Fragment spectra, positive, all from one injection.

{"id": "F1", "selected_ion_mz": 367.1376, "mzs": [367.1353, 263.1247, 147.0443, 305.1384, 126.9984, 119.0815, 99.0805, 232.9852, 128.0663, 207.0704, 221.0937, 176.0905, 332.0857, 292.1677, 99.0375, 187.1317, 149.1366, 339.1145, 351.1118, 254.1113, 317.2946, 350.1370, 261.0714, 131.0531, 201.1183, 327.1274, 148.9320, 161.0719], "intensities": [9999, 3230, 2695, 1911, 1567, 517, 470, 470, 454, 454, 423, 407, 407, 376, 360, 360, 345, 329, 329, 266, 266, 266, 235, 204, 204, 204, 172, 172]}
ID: Ion formula probably C16H24NaO8+. This scan alone may not settle the call. Estimated probability 0.73. It comes off at 1.8 min.
Peaks: 367.1353 C16H24NaO8+ precursor; 261.0714 C12H14NaO5+; 187.1317 C10H19O3+; 147.0443 C9H7O2+; 126.9984 C3H4NaO4+; 99.0805 C6H11O+

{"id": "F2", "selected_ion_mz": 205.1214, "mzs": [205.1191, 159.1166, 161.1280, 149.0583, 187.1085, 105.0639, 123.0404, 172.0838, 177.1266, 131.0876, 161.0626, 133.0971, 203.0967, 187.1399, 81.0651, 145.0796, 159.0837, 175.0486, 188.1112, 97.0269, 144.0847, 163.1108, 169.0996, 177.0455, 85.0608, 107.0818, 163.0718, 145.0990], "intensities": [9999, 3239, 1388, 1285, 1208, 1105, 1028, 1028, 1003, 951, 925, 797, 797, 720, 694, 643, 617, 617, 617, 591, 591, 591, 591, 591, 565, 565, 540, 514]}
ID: Losses from the precursor: CO to 177.1266, C2H2O to 163.1108, CH2O2 to 159.1166, C4H8 to 149.0583. Small ions: 159.1166 C12H15+. No confident formula. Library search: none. It comes off at 1.9 min.

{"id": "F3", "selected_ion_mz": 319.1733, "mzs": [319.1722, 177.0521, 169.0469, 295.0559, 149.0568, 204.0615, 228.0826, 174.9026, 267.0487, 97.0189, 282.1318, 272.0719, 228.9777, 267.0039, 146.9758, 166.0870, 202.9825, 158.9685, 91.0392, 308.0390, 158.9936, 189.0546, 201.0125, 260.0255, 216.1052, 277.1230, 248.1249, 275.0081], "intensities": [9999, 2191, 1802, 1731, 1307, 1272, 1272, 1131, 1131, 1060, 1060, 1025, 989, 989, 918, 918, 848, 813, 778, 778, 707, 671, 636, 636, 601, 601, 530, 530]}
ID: Ion formula probably C13H28NaO7+. This ion alone may not settle the call. It comes off at 1.9 min.

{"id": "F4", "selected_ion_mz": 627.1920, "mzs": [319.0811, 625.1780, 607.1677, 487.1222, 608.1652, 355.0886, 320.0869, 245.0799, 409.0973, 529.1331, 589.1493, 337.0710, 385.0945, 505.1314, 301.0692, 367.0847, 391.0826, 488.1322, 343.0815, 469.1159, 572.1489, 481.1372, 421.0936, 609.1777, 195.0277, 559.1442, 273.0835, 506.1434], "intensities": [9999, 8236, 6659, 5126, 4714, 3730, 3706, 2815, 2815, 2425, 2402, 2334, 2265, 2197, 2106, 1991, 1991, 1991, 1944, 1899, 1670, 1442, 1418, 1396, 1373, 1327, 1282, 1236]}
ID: Ion formula probably C28H35O16+. Estimated probability 0.83. It comes off at 1.9 min.
Possible structures for C28H34O16 [M+H]+ (probability): COc1cc(C2Oc3cc(O)cc(O)c3C=C2OC2OC(COC3OC(C)C(O)C(O)C3O)C(O)C(O)C2O)cc(O)c1O, p=15%; COc1c(O)cc(C2Oc3cc(O)cc(O)c3C=C2OC2OC(COC3OC(C)C(O)C(O)C3O)C(O)C(O)C2O)cc1O, p=10%; COc1cc(C2Oc3cc(O)cc(OC4OC(CO)C(O)C(O)C4O)c3C=C2OC2OC(C)C(O)C(O)C2O)cc(O)c1O, p=5%; not listed, p=70%
Peaks: 609.1777 C28H33O15+ loss of H2O; 559.1442 C27H27O13+ loss of CH8O3; 529.1331 C26H25O12+ loss of C2H10O4; 505.1314 C24H25O12+; 469.1159 C17H25O15+; 421.0936 C16H21O13+; 409.0973 C15H21O13+; 391.0826 C15H19O12+; 385.0945 C13H21O13+; 367.0847 C13H19O12+; 355.0886 C12H19O12+; 343.0815 C18H15O7+; 337.0710 C19H13O6+; 319.0811 C16H15O7+; 301.0692 C16H13O6+; 245.0799 C14H13O4+; 195.0277 C9H7O5+

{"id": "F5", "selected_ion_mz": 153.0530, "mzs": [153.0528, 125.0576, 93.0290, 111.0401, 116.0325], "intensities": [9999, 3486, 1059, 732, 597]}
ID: Ion formula probably C6H10NaO3+. Estimated probability 0.52. It comes off at 2.0 min.
Peaks: 153.0528 C6H10NaO3+ precursor; 125.0576 C5H10NaO2+ loss of CO; 111.0401 C4H8NaO2+ loss of C2H2O

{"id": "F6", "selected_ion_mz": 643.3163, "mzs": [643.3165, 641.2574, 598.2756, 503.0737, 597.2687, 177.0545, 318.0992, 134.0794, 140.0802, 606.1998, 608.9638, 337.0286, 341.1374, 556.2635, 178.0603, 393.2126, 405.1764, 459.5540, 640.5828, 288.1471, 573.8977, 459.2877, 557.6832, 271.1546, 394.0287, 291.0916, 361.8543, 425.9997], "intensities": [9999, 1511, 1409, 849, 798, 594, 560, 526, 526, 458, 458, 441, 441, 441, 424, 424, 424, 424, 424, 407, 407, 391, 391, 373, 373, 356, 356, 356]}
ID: The ion is C26H52NaO16+. This ion alone may not settle the call. It comes off at 2.0 min.

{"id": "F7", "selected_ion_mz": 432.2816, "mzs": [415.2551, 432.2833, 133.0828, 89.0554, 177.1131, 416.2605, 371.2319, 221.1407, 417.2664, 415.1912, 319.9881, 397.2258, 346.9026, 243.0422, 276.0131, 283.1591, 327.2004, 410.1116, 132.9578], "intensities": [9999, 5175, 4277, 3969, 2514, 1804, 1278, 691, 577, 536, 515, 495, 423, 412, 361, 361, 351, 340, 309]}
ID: [M+NH4]+ of C18H38O10, probably Nonaethylene glycol, OCCOCCOCCOCCOCCOCCOCCOCCOCCO. This scan alone may not settle the call. Estimated probability 0.81. It comes off at 2.0 min.
Possible structures for C18H38O10 [M+NH4]+ (probability): Nonaethylene glycol, OCCOCCOCCOCCOCCOCCOCCOCCOCCO, p=81%; not listed, p=19%
Peaks: 432.2833 C18H42NO10+ precursor; 415.2551 C18H39O10+ loss of NH3; 177.1131 C8H17O4+

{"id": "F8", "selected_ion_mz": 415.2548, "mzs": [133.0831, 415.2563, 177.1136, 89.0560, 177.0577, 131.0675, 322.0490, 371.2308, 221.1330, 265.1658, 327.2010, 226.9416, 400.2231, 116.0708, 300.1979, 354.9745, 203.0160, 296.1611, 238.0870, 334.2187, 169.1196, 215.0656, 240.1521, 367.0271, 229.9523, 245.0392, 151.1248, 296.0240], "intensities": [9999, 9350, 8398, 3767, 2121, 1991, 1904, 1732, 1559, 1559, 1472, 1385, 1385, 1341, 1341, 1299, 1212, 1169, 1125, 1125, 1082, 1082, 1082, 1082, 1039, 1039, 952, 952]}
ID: The ion is C18H39O10+. Much of the strong signal is not assigned to this ion. It comes off at 2.0 min.

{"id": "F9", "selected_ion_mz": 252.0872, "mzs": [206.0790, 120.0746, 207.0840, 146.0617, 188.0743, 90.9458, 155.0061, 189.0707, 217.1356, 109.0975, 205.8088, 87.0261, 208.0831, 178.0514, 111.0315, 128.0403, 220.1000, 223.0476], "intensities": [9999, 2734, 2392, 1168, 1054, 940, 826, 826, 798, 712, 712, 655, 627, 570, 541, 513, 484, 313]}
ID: Ion C12H14NO5+, likely [M+H]+ of C12H13NO5; structure open. This scan alone may not settle the call. Estimated probability 0.76. It comes off at 2.0 min.
Possible structures for C12H13NO5 [M+H]+ (probability): n-carboxyacetyl-d-phenylalanine, O=C(O)CC(=O)NC(Cc1ccccc1)C(=O)O, p=9%; 2-[(2-methoxy-2-oxoacetyl)amino]-3-phenylpropanoic acid, COC(=O)C(=O)NC(Cc1ccccc1)C(=O)O (in silico), p=3%; not listed, p=88%
Peaks: 206.0790 C11H12NO3+ loss of CH2O2

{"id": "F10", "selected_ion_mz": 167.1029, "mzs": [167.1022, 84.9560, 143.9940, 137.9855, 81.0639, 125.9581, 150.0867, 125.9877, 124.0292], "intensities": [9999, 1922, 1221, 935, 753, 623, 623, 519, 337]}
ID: Ion formula probably C6H11N6+. This scan alone may not settle the call. It comes off at 2.0 min.

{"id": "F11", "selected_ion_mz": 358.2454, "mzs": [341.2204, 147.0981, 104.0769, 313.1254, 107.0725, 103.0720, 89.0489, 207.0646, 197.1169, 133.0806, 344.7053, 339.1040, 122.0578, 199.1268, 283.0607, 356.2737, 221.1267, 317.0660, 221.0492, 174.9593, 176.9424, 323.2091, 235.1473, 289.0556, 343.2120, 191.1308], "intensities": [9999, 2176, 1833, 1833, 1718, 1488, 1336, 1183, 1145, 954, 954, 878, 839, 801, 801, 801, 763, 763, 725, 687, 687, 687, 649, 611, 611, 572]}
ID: The ion is C15H36NO8+. This scan alone may not settle the call. It comes off at 2.0 min.

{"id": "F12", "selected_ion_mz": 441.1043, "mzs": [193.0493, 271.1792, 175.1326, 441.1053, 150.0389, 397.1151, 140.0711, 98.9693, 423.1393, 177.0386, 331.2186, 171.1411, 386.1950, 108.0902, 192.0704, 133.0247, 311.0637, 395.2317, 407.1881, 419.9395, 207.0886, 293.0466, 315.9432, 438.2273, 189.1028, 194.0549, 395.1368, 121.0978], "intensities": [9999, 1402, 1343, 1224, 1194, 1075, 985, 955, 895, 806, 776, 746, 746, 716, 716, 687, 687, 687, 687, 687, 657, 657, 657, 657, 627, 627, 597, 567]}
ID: Ion formula probably C19H21O12+. This scan alone may not settle the call. Estimated probability 0.82. It comes off at 2.1 min.
Peaks: 441.1053 C19H21O12+ precursor; 397.1151 C18H21O10+ loss of CO2; 293.0466 C10H13O10+; 193.0493 C10H9O4+; 177.0386 C6H9O6+

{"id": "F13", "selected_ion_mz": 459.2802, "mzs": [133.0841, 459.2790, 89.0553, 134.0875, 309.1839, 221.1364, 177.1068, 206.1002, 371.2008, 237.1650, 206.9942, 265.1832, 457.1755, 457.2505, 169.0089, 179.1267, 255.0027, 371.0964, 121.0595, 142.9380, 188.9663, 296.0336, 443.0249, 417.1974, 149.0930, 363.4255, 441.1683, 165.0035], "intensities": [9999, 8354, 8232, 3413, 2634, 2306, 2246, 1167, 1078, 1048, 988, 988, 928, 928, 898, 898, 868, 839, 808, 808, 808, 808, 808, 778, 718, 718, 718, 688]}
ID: [M+H]+ of C20H42O11, probably decaethylene glycol, OCCOCCOCCOCCOCCOCCOCCOCCOCCOCCO. Much of the strong signal is not assigned to this ion. It comes off at 2.1 min.

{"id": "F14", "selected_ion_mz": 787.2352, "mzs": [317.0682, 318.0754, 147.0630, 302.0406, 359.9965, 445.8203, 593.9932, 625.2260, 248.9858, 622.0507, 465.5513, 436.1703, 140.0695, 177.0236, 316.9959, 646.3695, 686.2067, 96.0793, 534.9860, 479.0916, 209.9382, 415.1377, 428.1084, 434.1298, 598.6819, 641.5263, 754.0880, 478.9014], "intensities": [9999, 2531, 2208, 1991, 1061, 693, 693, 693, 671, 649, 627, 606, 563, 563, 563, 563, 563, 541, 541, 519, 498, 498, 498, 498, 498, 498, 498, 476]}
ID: Ion formula probably C34H43O21+. Estimated probability 0.57. It comes off at 2.2 min.
Peaks: 534.9860 C17H11O20+; 415.1377 C22H23O8+; 317.0682 C9H17O12+; 316.9959 C7H9O14+; 248.9858 C7H5O10+

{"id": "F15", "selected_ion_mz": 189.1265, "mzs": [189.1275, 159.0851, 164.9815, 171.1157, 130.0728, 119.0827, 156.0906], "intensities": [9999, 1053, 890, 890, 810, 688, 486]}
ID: Ion formula probably C13H17O+. It comes off at 2.2 min.

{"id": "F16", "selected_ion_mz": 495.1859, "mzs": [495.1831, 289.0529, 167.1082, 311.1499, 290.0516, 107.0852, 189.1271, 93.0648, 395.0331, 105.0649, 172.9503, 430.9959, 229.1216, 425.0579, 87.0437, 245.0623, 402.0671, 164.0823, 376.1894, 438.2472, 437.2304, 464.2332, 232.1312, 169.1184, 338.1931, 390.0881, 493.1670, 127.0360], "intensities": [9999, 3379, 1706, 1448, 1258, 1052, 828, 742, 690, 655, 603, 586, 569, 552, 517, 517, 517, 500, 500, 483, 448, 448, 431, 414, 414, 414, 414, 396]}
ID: Ion formula probably C24H31O11+. This scan alone may not settle the call. It comes off at 2.2 min.

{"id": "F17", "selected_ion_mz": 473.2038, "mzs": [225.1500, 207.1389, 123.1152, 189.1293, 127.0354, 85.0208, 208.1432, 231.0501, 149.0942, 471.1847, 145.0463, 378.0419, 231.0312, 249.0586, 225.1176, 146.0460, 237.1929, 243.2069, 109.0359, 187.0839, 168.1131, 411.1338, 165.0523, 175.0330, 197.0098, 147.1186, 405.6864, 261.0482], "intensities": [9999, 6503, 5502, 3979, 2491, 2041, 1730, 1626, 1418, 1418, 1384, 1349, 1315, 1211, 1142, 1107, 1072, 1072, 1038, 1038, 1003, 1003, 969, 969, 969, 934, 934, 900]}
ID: Ion formula probably C22H33O11+. This scan alone may not settle the call. It comes off at 2.2 min.

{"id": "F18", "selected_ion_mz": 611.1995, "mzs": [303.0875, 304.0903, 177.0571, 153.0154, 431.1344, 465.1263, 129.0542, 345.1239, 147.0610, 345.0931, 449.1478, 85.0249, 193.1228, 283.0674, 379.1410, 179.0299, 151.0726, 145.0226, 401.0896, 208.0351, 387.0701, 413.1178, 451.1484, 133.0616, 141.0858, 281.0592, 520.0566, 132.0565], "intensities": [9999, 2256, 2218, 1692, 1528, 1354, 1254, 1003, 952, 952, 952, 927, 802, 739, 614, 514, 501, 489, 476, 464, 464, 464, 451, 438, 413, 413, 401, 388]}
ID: [M+H]+ of C28H34O15; probably Neohesperidin, COc1ccc(C2CC(=O)c3c(O)cc(OC4OC(CO)C(O)C(O)C4OC4OC(C)C(O)C(O)C4O)cc3O2)cc1O or a near isomer. Likely class: Flavonoids. Estimated probability 0.75. It comes off at 2.2 min.
Peaks: 465.1263 C18H25O14+; 431.1344 C22H23O9+; 413.1178 C22H21O8+; 401.0896 C13H21O14+; 387.0701 C19H15O9+; 345.0931 C18H17O7+; 303.0875 C16H15O6+; 283.0674 C9H15O10+; 193.1228 C12H17O2+; 129.0542 C6H9O3+

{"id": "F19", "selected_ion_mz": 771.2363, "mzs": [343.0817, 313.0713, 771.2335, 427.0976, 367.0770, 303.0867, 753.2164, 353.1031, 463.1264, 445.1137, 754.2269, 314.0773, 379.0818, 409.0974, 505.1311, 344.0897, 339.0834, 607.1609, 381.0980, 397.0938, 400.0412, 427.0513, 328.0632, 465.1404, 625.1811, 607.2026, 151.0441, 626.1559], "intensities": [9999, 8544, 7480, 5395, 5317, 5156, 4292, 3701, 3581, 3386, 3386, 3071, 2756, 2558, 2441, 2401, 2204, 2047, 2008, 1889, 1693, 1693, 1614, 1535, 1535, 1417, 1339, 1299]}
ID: [M+H]+ of C34H42O20; a weak lead is 7-O-[alpha-rhamnosyl-(1->2)-glucosyl]isoscoparin, COc1cc(-c2cc(=O)c3c(O)c(C4OC(CO)C(O)C(O)C4O)c(OC4OC(CO)C(O)C(O)C4OC4OC(C)C(O)C(O)C4O)cc3o2)ccc1O or something close to it. Estimated probability 0.52. It comes off at 2.2 min.
Peaks: 771.2335 C34H43O20+ precursor; 753.2164 C34H41O19+ loss of H2O; 607.1609 C28H31O15+; 505.1311 C24H25O12+; 463.1264 C15H27O16+; 427.0976 C22H19O9+; 379.0818 C21H15O7+; 343.0817 C18H15O7+; 339.0834 C19H15O6+; 313.0713 C17H13O6+; 303.0867 C16H15O6+

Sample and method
Source: Citrus sinensis
Instrument: maXis 4G
Material: leaf
Extract: ethanol (100%)
Data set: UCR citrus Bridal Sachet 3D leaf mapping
